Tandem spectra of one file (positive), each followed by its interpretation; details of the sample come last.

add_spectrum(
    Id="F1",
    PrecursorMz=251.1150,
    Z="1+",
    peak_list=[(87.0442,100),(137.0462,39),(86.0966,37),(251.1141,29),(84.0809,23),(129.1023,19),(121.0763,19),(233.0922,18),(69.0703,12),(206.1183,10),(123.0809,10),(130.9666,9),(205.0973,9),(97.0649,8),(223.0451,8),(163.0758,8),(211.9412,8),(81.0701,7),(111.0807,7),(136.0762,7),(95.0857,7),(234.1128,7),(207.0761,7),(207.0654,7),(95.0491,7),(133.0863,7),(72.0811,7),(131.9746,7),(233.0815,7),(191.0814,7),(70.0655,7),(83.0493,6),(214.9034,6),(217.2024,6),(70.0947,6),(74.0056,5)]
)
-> By mass alone: 137.0462 C5H5N4O+, 136.0762 C8H10NO+, 133.0863 C6H13O3+, 129.1023 C6H13N2O+, 123.0809 C8H11O+, 121.0763 C7H9N2+, 111.0807 C7H11O+, 97.0649 C6H9O+, 95.0857 C7H11+, 95.0491 C6H7O+, 87.0442 C4H7O2+, 86.0966 C5H12N+, 84.0809 C5H10N+, 83.0493 C5H7O+, 81.0701 C6H9+, 72.0811 C4H10N+, 70.0655 C4H8N+, 69.0703 C5H9+. Commonly read as 86.0966 (leucine or isoleucine immonium), 84.0809 (lysine or pipecolate immonium), though other structures fit. Retention 1.6 min.

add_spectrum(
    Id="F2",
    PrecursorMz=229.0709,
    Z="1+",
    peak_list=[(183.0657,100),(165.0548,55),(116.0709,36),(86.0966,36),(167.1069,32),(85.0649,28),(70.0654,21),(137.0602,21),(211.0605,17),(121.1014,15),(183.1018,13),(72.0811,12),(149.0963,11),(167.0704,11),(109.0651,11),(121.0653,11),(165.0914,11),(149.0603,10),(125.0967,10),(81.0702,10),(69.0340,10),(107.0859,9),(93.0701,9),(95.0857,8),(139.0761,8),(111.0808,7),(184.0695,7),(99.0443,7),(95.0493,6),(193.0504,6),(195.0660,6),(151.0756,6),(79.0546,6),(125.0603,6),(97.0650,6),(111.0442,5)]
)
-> Precursor loses H2O to 211.0605, CH2O2 to 183.0657, CH2O2 + H2O to 165.0548. By mass alone: 167.0704 C9H11O3+, 151.0756 C9H11O2+, 137.0602 C8H9O2+, 125.0967 C8H13O+, 125.0603 C7H9O2+, 121.0653 C8H9O+, 111.0808 C7H11O+, 111.0442 C6H7O2+, 109.0651 C7H9O+, 99.0443 C5H7O2+, 97.0650 C6H9O+, 95.0857 C7H11+, 95.0493 C6H7O+, 93.0701 C7H9+, 85.0649 C5H9O+, 81.0702 C6H9+, 79.0546 C6H7+, 70.0654 C4H8N+, 69.0340 C4H5O+. Commonly read as 70.0654 (proline immonium), though other structures fit. Retention 1.6 min.

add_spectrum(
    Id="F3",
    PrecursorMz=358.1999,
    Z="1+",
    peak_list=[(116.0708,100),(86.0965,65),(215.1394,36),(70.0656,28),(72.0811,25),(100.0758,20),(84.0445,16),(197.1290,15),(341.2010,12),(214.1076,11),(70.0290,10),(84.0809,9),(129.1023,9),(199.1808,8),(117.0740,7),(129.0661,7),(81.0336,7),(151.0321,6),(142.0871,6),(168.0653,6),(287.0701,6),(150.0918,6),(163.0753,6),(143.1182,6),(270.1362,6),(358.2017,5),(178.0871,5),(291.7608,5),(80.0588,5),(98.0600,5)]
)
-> By mass alone: 168.0653 C8H10NO3+, 150.0918 C9H12NO+, 143.1182 C7H15N2O+, 129.1023 C6H13N2O+, 129.0661 C5H9N2O2+, 116.0708 C5H10NO2+, 100.0758 C5H10NO+, 98.0600 C5H8NO+, 86.0965 C5H12N+, 84.0809 C5H10N+, 84.0445 C4H6NO+, 81.0336 C5H5O+, 72.0811 C4H10N+, 70.0656 C4H8N+, 70.0290 C3H4NO+. Commonly read as 86.0965 (leucine or isoleucine immonium), 84.0445 (glutamate or glutamine fragment), 70.0656 (proline immonium), though other structures fit. Retention 1.6 min.

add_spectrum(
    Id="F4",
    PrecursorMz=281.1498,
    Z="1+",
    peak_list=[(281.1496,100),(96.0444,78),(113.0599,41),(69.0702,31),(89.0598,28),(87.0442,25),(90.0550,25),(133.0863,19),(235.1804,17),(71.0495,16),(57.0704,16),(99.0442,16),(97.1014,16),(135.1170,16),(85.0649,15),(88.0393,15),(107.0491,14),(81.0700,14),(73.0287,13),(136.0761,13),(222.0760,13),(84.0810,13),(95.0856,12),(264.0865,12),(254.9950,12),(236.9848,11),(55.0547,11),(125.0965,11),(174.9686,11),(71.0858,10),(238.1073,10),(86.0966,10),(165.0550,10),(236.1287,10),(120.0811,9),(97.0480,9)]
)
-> Best ion formula, uncertain: C14H21N2O4+. A better scan would help confirm this. Retention 1.6 min.
Assigned peaks: 281.1496 precursor | 238.1073 C12H16NO4+ (loss of C2H5N) | 236.1287 C13H18NO3+ (loss of CH3NO) | 222.0760 C11H12NO4+ (loss of C3H9N) | 165.0550 C9H9O3+ | 136.0761 C8H10NO+ | 135.1170 C10H15+ | 125.0965 C8H13O+ | 120.0811 C8H10N+ | 113.0599 C6H9O2+ | 107.0491 C7H7O+ | 99.0442 C5H7O2+ | 97.1014 C7H13+ | 96.0444 C5H6NO+ | 95.0856 C7H11+ | 90.0550 C3H8NO2+ | 88.0393 C3H6NO2+ | 87.0442 C4H7O2+ | 86.0966 C5H12N+ | 85.0649 C5H9O+ | 84.0810 C5H10N+ | 81.0700 C6H9+ | 73.0287 C3H5O2+ | 71.0858 C5H11+ | 71.0495 C4H7O+ | 69.0702 C5H9+ | 57.0704 C4H9+ | 55.0547 C4H7+

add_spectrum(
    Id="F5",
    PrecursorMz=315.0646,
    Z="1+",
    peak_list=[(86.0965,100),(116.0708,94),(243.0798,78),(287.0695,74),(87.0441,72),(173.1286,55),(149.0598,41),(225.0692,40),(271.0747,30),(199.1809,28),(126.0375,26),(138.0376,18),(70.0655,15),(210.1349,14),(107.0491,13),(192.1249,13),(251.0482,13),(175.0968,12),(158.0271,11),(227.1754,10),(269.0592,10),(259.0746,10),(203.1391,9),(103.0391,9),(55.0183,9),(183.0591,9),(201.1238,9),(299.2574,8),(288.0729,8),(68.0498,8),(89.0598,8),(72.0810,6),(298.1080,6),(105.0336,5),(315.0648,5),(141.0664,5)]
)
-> C12H15N2O6S+; most likely C12H14N2O6S as [M+H]+. No structure assigned. Retention 1.6 min.
Assigned peaks: 315.0648 precursor | 287.0695 C11H15N2O5S+ (loss of CO) | 271.0747 C11H15N2O4S+ (loss of CO2) | 269.0592 C11H13N2O4S+ (loss of CH2O2) | 259.0746 C10H15N2O4S+ (loss of C2O2) | 251.0482 C11H11N2O3S+ (loss of CH2O2 + H2O) | 243.0798 C10H15N2O3S+ (loss of C2O3) | 225.0692 C10H13N2O2S+ (loss of C2H2O4) | 183.0591 C8H11N2OS+ | 158.0271 C6H8NO2S+ | 149.0598 C9H9O2+ | 141.0664 C6H9N2O2+ | 138.0376 C7H8NS+ | 126.0375 C6H8NS+ | 116.0708 C5H10NO2+ | 107.0491 C7H7O+ | 105.0336 C7H5O+ | 103.0391 C4H7O3+ | 89.0598 C4H9O2+ | 87.0441 C4H7O2+ | 72.0810 C4H10N+ | 70.0655 C4H8N+ | 68.0498 C4H6N+ | 55.0183 C3H3O+

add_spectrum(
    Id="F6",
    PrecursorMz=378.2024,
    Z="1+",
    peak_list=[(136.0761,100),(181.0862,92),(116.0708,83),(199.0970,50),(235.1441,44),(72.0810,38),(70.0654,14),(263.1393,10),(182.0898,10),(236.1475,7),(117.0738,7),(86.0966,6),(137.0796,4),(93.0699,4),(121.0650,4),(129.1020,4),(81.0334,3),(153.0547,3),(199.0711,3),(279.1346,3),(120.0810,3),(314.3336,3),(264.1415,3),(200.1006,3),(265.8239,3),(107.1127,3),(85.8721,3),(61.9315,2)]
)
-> Tentatively Tyr-Val-Pro, CC(C)C(NC(=O)C(N)Cc1ccc(O)cc1)C(=O)N1CCCC1C(=O)O or a related isomer (C19H27N3O5, [M+H]+). Class: Carboxylic acids and derivatives. Retention 1.7 min.
Ranked candidates for C19H27N3O5 [M+H]+: Val-Tyr-Pro, CC(C)C(N)C(=O)NC(Cc1ccc(O)cc1)C(=O)N1CCCC1C(=O)O (0.30) | Tyr-Val-Pro, CC(C)C(NC(=O)C(N)Cc1ccc(O)cc1)C(=O)N1CCCC1C(=O)O (0.11) | none of these (0.59)
Assigned peaks: 263.1393 C14H19N2O3+ | 235.1441 C13H19N2O2+ | 199.0970 C10H15O4+ | 181.0862 C10H13O3+ | 136.0761 C8H10NO+ | 129.1020 C6H13N2O+ | 121.0650 C8H9O+ | 116.0708 C5H10NO2+ | 93.0699 C7H9+ | 86.0966 C5H12N+ | 72.0810 C4H10N+ | 70.0654 C4H8N+

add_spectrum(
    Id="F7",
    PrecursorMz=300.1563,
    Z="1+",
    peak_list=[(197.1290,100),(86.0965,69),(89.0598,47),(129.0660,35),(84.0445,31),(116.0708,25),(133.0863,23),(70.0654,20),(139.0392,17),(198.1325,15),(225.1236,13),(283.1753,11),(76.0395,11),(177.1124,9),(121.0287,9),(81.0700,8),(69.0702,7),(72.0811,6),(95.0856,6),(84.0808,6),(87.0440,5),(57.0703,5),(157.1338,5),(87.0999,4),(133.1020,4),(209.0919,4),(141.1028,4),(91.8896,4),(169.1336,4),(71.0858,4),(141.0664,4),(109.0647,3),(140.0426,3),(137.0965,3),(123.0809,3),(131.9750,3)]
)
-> C13H22N3O5+; most likely C13H21N3O5 as [M+H]+. No structure assigned. Retention 1.7 min.
Assigned peaks: 225.1236 C11H17N2O3+ (loss of C2H5NO2) | 209.0919 C10H13N2O3+ (loss of C3H9NO2) | 197.1290 C10H17N2O2+ | 177.1124 C8H17O4+ | 157.1338 C8H17N2O+ | 141.1028 C7H13N2O+ | 139.0392 C7H7O3+ | 133.1020 C10H13+ | 133.0863 C6H13O3+ | 129.0660 C5H9N2O2+ | 121.0287 C7H5O2+ | 116.0708 C5H10NO2+ | 95.0856 C7H11+ | 89.0598 C4H9O2+ | 87.0440 C4H7O2+ | 86.0965 C5H12N+ | 84.0808 C5H10N+ | 84.0445 C4H6NO+ | 81.0700 C6H9+ | 76.0395 C2H6NO2+ | 72.0811 C4H10N+ | 70.0654 C4H8N+ | 69.0702 C5H9+ | 57.0703 C4H9+

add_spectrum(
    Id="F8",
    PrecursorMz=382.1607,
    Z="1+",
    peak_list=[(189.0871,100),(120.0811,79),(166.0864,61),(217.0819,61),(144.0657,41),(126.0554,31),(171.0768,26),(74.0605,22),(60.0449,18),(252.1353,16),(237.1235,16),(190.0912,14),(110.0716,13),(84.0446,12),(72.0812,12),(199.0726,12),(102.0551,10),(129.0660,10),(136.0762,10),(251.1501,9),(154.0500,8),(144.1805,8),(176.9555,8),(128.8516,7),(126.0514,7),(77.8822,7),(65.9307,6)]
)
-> Likely Ser-Glu-Phe, NC(CO)C(=O)NC(CCC(=O)O)C(=O)NC(Cc1ccccc1)C(=O)O or a close isomer (C17H23N3O7, [M+H]+). Retention 1.7 min.
Ranked candidates for C17H23N3O7 [M+H]+: Ser-Glu-Phe, NC(CO)C(=O)NC(CCC(=O)O)C(=O)NC(Cc1ccccc1)C(=O)O (0.71) | none of these (0.29)
Assigned peaks: 252.1353 C12H18N3O3+ | 237.1235 C12H17N2O3+ | 217.0819 C8H13N2O5+ | 199.0726 C8H11N2O4+ | 189.0871 C7H13N2O4+ | 171.0768 C7H11N2O3+ | 166.0864 C9H12NO2+ | 154.0500 C7H8NO3+ | 144.0657 C6H10NO3+ | 136.0762 C8H10NO+ | 129.0660 C5H9N2O2+ | 126.0554 C6H8NO2+ | 120.0811 C8H10N+ | 110.0716 C5H8N3+ | 102.0551 C4H8NO2+ | 84.0446 C4H6NO+ | 74.0605 C3H8NO+ | 72.0812 C4H10N+ | 60.0449 C2H6NO+

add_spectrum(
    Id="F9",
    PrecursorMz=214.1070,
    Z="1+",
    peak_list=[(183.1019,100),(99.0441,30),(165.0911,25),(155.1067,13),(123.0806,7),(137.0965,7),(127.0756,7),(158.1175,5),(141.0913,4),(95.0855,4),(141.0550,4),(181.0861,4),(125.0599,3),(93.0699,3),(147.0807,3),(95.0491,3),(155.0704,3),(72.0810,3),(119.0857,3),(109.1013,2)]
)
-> The ion is C10H16NO4+. Retention 1.8 min.

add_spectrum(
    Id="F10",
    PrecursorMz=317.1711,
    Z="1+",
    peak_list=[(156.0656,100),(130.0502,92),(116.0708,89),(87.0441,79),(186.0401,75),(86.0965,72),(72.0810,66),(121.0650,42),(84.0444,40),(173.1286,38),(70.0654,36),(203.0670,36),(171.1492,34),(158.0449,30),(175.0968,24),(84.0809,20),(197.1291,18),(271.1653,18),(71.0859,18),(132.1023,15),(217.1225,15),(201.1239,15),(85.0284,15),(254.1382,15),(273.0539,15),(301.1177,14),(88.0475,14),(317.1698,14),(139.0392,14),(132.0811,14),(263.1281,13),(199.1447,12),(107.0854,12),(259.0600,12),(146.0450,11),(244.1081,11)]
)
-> C14H25N2O6+; most likely C14H24N2O6 as [M+H]+. No structure assigned. Class: Carboxylic acids and derivatives. Retention 1.8 min.
Assigned peaks: 317.1698 precursor | 271.1653 C13H23N2O4+ (loss of CH2O2) | 254.1382 C13H20NO4+ (loss of CH5NO2) | 203.0670 C7H11N2O5+ | 201.1239 C9H17N2O3+ | 199.1447 C10H19N2O2+ | 197.1291 C10H17N2O2+ | 186.0401 C7H8NO5+ | 175.0968 C8H15O4+ | 173.1286 C8H17N2O2+ | 171.1492 C9H19N2O+ | 158.0449 C6H8NO4+ | 156.0656 C7H10NO3+ | 146.0450 C5H8NO4+ | 139.0392 C7H7O3+ | 132.1023 C6H14NO2+ | 132.0811 C9H10N+ | 130.0502 C5H8NO3+ | 121.0650 C8H9O+ | 116.0708 C5H10NO2+ | 107.0854 C8H11+ | 87.0441 C4H7O2+ | 86.0965 C5H12N+ | 85.0284 C4H5O2+ | 84.0809 C5H10N+ | 84.0444 C4H6NO+ | 72.0810 C4H10N+ | 71.0859 C5H11+ | 70.0654 C4H8N+

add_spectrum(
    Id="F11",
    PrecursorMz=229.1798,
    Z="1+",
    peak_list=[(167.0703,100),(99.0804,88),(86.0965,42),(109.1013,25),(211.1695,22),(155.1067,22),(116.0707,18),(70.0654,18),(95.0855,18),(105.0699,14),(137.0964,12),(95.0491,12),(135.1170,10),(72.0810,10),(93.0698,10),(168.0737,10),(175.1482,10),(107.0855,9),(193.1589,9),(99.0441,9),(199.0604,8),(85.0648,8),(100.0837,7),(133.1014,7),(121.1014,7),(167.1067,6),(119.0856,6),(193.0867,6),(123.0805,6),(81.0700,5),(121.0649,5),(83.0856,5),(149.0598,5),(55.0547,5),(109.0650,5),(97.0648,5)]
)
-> Precursor loses H2O to 211.1695. By mass alone: 155.1067 C9H15O2+, 109.1013 C8H13+, 99.0804 C6H11O+, 99.0441 C5H7O2+, 95.0855 C7H11+, 85.0648 C5H9O+, 81.0700 C6H9+. Retention 1.9 min.

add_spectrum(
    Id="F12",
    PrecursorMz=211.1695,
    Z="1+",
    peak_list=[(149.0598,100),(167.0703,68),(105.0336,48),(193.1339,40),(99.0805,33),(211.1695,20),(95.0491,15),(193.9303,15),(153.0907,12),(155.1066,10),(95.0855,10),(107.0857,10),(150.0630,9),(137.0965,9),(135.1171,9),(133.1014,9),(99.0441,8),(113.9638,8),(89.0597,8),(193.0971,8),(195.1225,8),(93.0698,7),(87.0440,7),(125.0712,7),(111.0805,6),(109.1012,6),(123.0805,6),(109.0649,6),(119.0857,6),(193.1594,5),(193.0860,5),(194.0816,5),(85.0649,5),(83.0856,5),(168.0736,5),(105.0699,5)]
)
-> Best ion formula, uncertain: C13H23O2+. Retention 1.9 min.

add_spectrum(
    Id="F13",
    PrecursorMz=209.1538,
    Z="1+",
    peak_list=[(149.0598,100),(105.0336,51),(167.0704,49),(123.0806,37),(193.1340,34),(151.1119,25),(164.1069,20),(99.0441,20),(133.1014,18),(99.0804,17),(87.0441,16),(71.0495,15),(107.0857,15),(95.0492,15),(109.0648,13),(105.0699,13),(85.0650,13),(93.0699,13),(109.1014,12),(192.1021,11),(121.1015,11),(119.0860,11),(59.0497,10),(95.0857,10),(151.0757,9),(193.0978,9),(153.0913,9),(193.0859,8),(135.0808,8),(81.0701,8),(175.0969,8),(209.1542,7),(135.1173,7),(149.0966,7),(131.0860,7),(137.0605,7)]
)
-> C13H21O2+; most likely C13H20O2 as [M+H]+. No structure assigned. Retention 1.9 min.
Ranked candidates for C13H20O2 [M+H]+: CC(=O)C=CC12OC1(C)CCCC2(C)C (0.12) | CC1=CC(=O)CC(C)(C)C1C=CC(C)O (0.06) | none of these (0.82)
Assigned peaks: 209.1542 precursor | 153.0913 C9H13O2+ (loss of C4H8) | 151.1119 C10H15O+ (loss of C3H6O) | 151.0757 C9H11O2+ (loss of C4H10) | 149.0966 C10H13O+ (loss of C3H8O) | 137.0605 C8H9O2+ (loss of C5H12) | 135.1173 C10H15+ (loss of C3H6O2) | 135.0808 C9H11O+ (loss of C4H10O) | 133.1014 C10H13+ (loss of C3H8O2) | 131.0860 C10H11+ (loss of C3H10O2) | 123.0806 C8H11O+ (loss of C5H10O) | 121.1015 C9H13+ (loss of C4H8O2) | 119.0860 C9H11+ (loss of C4H10O2) | 109.1014 C8H13+ | 109.0648 C7H9O+ | 107.0857 C8H11+ | 105.0699 C8H9+ | 105.0336 C7H5O+ | 99.0804 C6H11O+ | 99.0441 C5H7O2+ | 95.0857 C7H11+ | 95.0492 C6H7O+ | 93.0699 C7H9+ | 87.0441 C4H7O2+ | 85.0650 C5H9O+ | 81.0701 C6H9+ | 71.0495 C4H7O+ | 59.0497 C3H7O+

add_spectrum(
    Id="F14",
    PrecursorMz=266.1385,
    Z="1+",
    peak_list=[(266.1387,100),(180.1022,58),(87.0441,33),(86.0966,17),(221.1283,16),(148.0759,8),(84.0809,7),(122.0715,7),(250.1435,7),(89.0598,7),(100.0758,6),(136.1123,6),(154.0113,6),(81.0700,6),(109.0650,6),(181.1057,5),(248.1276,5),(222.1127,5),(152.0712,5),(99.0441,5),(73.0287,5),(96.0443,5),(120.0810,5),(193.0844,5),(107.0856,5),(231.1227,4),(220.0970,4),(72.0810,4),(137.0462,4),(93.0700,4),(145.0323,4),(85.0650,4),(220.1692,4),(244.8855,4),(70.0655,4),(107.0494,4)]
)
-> Best ion formula, uncertain: C14H20NO4+. Retention 2.0 min.
Assigned peaks: 266.1387 precursor | 248.1276 C14H18NO3+ (loss of H2O) | 222.1127 C12H16NO3+ (loss of C2H4O) | 220.0970 C12H14NO3+ (loss of C2H6O) | 180.1022 C10H14NO2+ (loss of C4H6O2) | 152.0712 C8H10NO2+ | 148.0759 C9H10NO+ | 136.1123 C9H14N+ | 120.0810 C8H10N+ | 109.0650 C7H9O+ | 107.0856 C8H11+ | 107.0494 C7H7O+ | 100.0758 C5H10NO+ | 99.0441 C5H7O2+ | 96.0443 C5H6NO+ | 93.0700 C7H9+ | 87.0441 C4H7O2+ | 86.0966 C5H12N+ | 85.0650 C5H9O+ | 84.0809 C5H10N+ | 81.0700 C6H9+ | 73.0287 C3H5O2+ | 72.0810 C4H10N+ | 70.0655 C4H8N+

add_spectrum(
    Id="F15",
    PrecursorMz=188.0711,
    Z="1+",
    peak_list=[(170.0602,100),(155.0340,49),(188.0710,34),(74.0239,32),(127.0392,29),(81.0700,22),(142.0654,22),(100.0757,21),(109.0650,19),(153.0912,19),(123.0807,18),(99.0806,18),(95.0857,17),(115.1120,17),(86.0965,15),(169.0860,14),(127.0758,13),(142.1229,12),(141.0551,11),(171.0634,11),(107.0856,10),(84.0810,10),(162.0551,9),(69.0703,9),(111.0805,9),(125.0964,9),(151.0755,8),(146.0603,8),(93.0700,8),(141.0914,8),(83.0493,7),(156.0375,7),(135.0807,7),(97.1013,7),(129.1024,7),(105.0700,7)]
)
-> Best ion formula, uncertain: C11H10NO2+. Retention 2.0 min.

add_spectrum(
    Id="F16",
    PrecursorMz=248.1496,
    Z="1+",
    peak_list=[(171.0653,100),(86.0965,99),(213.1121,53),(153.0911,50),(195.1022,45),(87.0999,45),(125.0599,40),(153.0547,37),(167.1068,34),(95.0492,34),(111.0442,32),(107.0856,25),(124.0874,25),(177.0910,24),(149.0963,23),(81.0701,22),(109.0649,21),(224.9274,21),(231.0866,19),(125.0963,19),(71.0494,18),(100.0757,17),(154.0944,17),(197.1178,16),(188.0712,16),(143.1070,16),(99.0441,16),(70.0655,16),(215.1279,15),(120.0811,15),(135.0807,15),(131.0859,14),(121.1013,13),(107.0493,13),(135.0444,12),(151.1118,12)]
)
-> Best ion formula, uncertain: C11H22NO5+. Retention 2.1 min.
Assigned peaks: 213.1121 C11H17O4+ (loss of H2O + NH3) | 195.1022 C11H15O3+ (loss of 2 H2O + NH3) | 177.0910 C11H13O2+ (loss of H9NO3) | 171.0653 C8H11O4+ (loss of C3H11NO) | 167.1068 C10H15O2+ (loss of CH7NO3) | 153.0911 C9H13O2+ (loss of C2H9NO3) | 153.0547 C8H9O3+ (loss of C3H13NO2) | 151.1118 C10H15O+ (loss of CH7NO4) | 149.0963 C10H13O+ (loss of CH9NO4) | 143.1070 C8H15O2+ | 135.0807 C9H11O+ | 135.0444 C8H7O2+ | 131.0859 C10H11+ | 125.0963 C8H13O+ | 125.0599 C7H9O2+ | 121.1013 C9H13+ | 111.0442 C6H7O2+ | 109.0649 C7H9O+ | 107.0856 C8H11+ | 107.0493 C7H7O+ | 99.0441 C5H7O2+ | 95.0492 C6H7O+ | 81.0701 C6H9+ | 71.0494 C4H7O+

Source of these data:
Sample origin: Homo sapiens
Mass spectrometer: Q Exactive
Study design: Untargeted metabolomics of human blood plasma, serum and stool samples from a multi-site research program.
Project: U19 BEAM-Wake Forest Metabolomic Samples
